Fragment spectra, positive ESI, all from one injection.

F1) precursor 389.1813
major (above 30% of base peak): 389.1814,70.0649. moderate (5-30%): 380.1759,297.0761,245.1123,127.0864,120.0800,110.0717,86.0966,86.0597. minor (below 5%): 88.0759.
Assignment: Fragments with one fitting formula: 127.0864 C6H11N2O+, 120.0800 C8H10N+, 88.0759 C4H10NO+, 86.0966 C5H12N+, 86.0597 C4H8NO+, 70.0649 C4H8N+. Possible markers: 120.0800 (phenylalanine immonium), 86.0966 (leucine or isoleucine immonium), 70.0649 (proline immonium). No confident formula. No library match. RT = 3.4 min

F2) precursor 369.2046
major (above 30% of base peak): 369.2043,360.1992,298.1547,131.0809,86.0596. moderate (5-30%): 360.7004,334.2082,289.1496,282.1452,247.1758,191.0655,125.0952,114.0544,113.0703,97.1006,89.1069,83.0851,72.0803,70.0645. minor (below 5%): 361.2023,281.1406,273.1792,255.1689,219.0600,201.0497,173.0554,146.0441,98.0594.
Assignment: Fragments with one fitting formula: 131.0809 C5H11N2O2+, 114.0544 C5H8NO2+, 113.0703 C5H9N2O+, 97.1006 C7H13+, 89.1069 C4H13N2+, 86.0596 C4H8NO+, 83.0851 C6H11+, 72.0803 C4H10N+, 70.0645 C4H8N+. Possible markers: 70.0645 (proline immonium). No confident formula. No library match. RT = 3.4 min

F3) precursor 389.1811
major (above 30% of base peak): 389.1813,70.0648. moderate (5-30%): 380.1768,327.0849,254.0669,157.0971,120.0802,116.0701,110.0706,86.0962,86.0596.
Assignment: Fragments with one fitting formula: 120.0802 C8H10N+, 116.0701 C5H10NO2+, 110.0706 C5H8N3+, 86.0962 C5H12N+, 86.0596 C4H8NO+, 70.0648 C4H8N+. Possible markers: 120.0802 (phenylalanine immonium), 110.0706 (histidine immonium), 86.0962 (leucine or isoleucine immonium). Formula candidates: C19H25N4O5+ (score 0.39, explains 82%). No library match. RT = 3.4 min

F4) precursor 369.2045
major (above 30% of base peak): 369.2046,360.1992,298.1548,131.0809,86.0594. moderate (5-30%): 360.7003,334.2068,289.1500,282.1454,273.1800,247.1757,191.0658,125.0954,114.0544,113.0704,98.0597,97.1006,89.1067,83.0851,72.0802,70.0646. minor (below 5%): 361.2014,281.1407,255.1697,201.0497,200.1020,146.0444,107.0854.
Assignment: Fragments with one fitting formula: 131.0809 C5H11N2O2+, 114.0544 C5H8NO2+, 113.0704 C5H9N2O+, 107.0854 C8H11+, 98.0597 C5H8NO+, 97.1006 C7H13+, 89.1067 C4H13N2+, 86.0594 C4H8NO+, 83.0851 C6H11+, 72.0802 C4H10N+, 70.0646 C4H8N+. Possible markers: 70.0646 (proline immonium). No confident formula. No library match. RT = 3.4 min

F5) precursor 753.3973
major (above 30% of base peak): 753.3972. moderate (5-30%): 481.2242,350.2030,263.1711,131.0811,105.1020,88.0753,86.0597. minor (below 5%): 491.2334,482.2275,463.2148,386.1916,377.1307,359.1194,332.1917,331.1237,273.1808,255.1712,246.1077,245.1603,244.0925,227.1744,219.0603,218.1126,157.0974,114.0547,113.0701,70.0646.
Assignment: Fragments with one fitting formula: 114.0547 C5H8NO2+, 113.0701 C5H9N2O+, 105.1020 C4H13N2O+, 88.0753 C4H10NO+, 86.0597 C4H8NO+, 70.0646 C4H8N+. Possible markers: 70.0646 (proline immonium). No confident formula. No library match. RT = 3.5 min

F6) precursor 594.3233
major (above 30% of base peak): 594.3224 [C27H44N7O8+ precursor],230.1129,183.1485 [C10H19N2O+],155.0809 [C7H11N2O2+]. moderate (5-30%): 365.2174,337.2224,252.1331 [C12H18N3O3+],240.1702 [C12H22N3O2+],156.0835,127.0861 [C6H11N2O+],70.0647 [C4H8N+]. minor (below 5%): 434.2740,366.2208,338.2253,314.1711,268.1645,253.1375,250.1533,241.1744,231.1157,224.1382 [C11H18N3O2+],217.1176,213.0864,212.1017,211.1442,184.1517,133.0612,86.0959 [C5H12N+].
Assignment: [M+H]+ of C27H43N7O8; a weak lead is CCC(C)C(NC(=O)C1CCCN1C(=O)CNC(=O)C1CCCN1)C(=O)N1CCCC1C(=O)NC(CC(N)=O)C(=O)O or something close to it. (p = 0.67). RT = 3.5 min.
Structure candidates for C27H43N7O8 [M+H]+, most likely first: CCC(C)C(NC(=O)C1CCCN1C(=O)CNC(=O)C1CCCN1)C(=O)N1CCCC1C(=O)NC(CC(N)=O)C(=O)O 0.67 | CC(C)CC(NC(=O)C1CCCN1C(=O)CNC(=O)C1CCCN1)C(=O)N1CCCC1C(=O)NC(CC(N)=O)C(=O)O (in silico) 0.04 | something else 0.29

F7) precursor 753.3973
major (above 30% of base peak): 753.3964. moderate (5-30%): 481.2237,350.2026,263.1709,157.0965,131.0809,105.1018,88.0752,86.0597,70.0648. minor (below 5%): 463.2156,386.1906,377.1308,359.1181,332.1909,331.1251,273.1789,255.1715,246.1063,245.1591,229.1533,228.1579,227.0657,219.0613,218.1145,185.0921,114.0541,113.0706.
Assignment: Fragments with one fitting formula: 131.0809 C5H11N2O2+, 114.0541 C5H8NO2+, 113.0706 C5H9N2O+, 105.1018 C4H13N2O+, 88.0752 C4H10NO+, 86.0597 C4H8NO+, 70.0648 C4H8N+. Possible markers: 70.0648 (proline immonium). No confident formula. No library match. RT = 3.5 min

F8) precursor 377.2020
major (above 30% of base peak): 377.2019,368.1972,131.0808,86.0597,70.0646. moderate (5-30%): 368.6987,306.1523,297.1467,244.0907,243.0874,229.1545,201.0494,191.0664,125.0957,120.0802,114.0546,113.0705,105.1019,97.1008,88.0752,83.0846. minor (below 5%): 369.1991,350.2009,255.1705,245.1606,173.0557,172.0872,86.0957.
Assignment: Mass differences fit C5H8O4 to 245.1606. Fragments with one fitting formula: 131.0808 C5H11N2O2+, 125.0957 C8H13O+, 120.0802 C8H10N+, 114.0546 C5H8NO2+, 113.0705 C5H9N2O+, 105.1019 C4H13N2O+, 97.1008 C7H13+, 88.0752 C4H10NO+, 86.0957 C5H12N+, 86.0597 C4H8NO+, 83.0846 C6H11+, 70.0646 C4H8N+. Possible markers: 120.0802 (phenylalanine immonium), 70.0646 (proline immonium). No confident formula. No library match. RT = 3.5 min

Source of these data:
Sample origin: Burkholderia
MS platform: impact
Strain: Burkholderia cenocepacia K56-2
Extract: solid-phase extraction
Medium: LB
Time: 48 h
Data set: Burkholderia trimethoprim LB
Keywords: Burkholderia, Trimethoprim
